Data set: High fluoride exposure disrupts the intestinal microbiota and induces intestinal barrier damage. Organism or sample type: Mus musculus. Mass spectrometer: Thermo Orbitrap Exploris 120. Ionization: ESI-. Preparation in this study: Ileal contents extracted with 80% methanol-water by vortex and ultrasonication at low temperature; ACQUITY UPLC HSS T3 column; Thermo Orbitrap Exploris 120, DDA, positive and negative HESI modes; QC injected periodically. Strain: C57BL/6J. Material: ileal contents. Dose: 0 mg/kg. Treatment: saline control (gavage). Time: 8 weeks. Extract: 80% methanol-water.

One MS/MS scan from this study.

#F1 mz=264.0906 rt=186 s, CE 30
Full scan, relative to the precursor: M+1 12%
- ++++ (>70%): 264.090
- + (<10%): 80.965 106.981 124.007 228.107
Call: C10H18NO5S-; most likely C10H19NO5S as [M-H]-. No structure assigned. (p = 0.88).
Peak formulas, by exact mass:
- 264.090 precursor
- 124.007 C2H6NO3S- (C8H12O2 lost)
- 106.981 C2H3O3S- (C8H15NO2 lost)
- 80.965 HO3S- (C10H17NO2 lost)
